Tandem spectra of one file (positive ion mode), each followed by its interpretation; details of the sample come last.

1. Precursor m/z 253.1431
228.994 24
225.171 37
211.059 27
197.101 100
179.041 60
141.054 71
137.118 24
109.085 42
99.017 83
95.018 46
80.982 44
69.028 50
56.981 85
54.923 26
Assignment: Formula: undetermined. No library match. It comes off at 55.8 min.

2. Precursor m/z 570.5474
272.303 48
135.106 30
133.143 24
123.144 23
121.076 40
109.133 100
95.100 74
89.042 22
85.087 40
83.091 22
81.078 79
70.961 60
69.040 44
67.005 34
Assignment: Formula: undetermined. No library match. It comes off at 55.8 min.

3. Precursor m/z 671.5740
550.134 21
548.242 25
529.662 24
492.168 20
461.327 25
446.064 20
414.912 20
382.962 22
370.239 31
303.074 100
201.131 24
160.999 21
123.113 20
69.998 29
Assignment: Tentative composition C45H76NaO2+. Another ion of the same compound would help confirm this. It comes off at 55.8 min.

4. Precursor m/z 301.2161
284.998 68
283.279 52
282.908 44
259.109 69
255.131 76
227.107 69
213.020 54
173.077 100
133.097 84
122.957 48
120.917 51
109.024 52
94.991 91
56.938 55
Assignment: Formula: undetermined. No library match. It comes off at 55.8 min.

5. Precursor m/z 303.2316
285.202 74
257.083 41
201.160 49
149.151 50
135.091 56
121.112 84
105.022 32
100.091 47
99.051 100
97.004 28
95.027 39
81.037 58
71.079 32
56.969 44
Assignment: Tentative composition C20H31O2+. Much of the strong signal is not assigned to this ion. It comes off at 55.8 min.

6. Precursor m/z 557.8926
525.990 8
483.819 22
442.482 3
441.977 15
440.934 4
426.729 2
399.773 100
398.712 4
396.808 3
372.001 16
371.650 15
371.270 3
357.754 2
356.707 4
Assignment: Likely inorganic or metal-containing ion. Estimated probability 0.65. It comes off at 55.8 min.

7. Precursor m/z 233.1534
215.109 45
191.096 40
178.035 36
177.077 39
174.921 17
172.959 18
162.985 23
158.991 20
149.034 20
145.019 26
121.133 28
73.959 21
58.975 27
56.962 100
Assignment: Formula: undetermined. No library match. It comes off at 55.8 min.

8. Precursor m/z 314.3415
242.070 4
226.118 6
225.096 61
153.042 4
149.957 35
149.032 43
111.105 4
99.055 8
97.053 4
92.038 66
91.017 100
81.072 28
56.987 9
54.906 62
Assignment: Tentative composition C20H44NO+. Much of the strong signal is not assigned to this ion. It comes off at 55.8 min.

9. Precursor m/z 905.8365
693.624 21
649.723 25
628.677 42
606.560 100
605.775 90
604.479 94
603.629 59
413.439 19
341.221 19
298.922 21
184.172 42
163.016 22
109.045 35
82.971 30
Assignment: Tentative composition C57H110NO6+. The selected precursor is its M+1 isotope peak. It comes off at 55.8 min.

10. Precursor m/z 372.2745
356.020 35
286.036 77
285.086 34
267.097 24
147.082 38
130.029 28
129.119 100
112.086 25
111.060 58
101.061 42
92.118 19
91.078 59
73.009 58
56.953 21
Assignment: Tentative composition C20H38NO5+. Much of the strong signal is not assigned to this ion. It comes off at 55.9 min.

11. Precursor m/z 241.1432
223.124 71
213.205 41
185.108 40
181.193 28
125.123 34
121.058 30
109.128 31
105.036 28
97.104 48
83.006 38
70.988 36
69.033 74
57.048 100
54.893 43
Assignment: Formula: undetermined. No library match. It comes off at 55.9 min.

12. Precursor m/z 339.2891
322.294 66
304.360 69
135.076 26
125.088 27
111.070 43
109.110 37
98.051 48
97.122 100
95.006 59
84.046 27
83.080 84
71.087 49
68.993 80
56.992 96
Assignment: Formula: undetermined. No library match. It comes off at 55.9 min.

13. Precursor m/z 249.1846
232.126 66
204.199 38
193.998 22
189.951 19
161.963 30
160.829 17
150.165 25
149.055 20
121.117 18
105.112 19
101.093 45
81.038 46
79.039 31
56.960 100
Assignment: Formula: undetermined. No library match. It comes off at 55.9 min.

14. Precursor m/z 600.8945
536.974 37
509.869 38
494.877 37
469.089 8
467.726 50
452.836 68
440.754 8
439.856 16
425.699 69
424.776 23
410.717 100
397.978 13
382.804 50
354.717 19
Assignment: Likely inorganic or metal-containing ion. Estimated probability 0.65. It comes off at 55.9 min.

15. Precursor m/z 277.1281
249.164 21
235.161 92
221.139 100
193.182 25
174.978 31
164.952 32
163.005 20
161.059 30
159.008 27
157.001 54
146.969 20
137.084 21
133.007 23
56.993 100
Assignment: Formula: undetermined. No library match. It comes off at 55.9 min.

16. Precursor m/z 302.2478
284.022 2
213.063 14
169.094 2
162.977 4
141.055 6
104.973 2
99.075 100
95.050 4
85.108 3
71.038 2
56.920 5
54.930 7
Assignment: Tentative composition C20H32NO+. Much of the strong signal is not assigned to this ion. It comes off at 56.0 min.

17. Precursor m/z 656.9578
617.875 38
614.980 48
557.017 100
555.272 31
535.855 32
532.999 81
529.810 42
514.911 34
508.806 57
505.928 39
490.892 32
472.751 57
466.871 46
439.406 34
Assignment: Likely inorganic or metal-containing ion. Estimated probability 0.65. It comes off at 56.0 min.

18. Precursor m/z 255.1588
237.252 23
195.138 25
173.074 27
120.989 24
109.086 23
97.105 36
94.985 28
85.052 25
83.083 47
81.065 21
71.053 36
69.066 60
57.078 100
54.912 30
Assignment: Precursor loses C2H4O2 to 195.138. Formula: undetermined. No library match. It comes off at 56.0 min.

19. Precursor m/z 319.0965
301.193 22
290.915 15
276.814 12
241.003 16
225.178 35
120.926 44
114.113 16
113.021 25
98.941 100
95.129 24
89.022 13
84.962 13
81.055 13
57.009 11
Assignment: Formula: undetermined. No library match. It comes off at 56.0 min.

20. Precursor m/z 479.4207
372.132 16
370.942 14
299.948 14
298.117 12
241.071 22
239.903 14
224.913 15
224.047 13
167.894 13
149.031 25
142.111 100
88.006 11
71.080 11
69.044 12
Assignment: Formula: undetermined. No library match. It comes off at 56.1 min.

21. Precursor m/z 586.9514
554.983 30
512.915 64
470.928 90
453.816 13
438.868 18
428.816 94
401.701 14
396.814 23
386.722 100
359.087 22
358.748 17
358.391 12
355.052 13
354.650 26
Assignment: Likely inorganic or metal-containing ion. Estimated probability 0.65. It comes off at 56.1 min.

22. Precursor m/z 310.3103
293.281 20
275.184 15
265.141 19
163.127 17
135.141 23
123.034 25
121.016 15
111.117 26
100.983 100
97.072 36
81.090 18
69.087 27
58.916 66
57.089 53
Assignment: Tentative composition C20H40NO+. Much of the strong signal is not assigned to this ion. It comes off at 56.2 min.

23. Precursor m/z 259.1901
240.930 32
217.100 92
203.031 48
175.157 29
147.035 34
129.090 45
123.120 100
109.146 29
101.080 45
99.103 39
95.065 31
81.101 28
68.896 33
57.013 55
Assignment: Formula: undetermined. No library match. It comes off at 56.2 min.

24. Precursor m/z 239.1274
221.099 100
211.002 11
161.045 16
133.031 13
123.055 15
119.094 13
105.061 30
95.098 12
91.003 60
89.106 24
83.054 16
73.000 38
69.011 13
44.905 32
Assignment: Formula: undetermined. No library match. It comes off at 56.2 min.

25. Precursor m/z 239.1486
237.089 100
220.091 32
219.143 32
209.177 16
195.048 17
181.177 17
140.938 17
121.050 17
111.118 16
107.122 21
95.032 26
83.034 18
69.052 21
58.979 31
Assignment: Formula: undetermined. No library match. It comes off at 56.2 min.

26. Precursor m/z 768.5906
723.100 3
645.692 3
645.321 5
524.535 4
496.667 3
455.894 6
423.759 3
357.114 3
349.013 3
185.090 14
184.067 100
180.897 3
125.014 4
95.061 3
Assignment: Tentative composition C44H83NO7P+. Much of the strong signal is not assigned to this ion. It comes off at 56.2 min.

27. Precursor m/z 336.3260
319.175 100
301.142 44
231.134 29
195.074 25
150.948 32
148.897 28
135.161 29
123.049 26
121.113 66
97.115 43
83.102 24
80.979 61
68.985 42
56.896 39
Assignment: Formula: undetermined. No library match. It comes off at 56.2 min.

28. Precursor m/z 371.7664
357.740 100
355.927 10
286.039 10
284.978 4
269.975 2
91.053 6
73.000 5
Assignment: Likely inorganic or metal-containing ion. Estimated probability 0.65. It comes off at 56.2 min.

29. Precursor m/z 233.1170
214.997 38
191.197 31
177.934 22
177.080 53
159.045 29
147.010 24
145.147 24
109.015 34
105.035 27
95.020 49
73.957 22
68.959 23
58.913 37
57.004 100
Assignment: Formula: undetermined. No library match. It comes off at 56.2 min.

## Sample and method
Organism: Homo sapiens
Instrument: Orbitrap Eclipse
Material: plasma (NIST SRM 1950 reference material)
Method: MS/MS in quadrupole linear ion trap
Title: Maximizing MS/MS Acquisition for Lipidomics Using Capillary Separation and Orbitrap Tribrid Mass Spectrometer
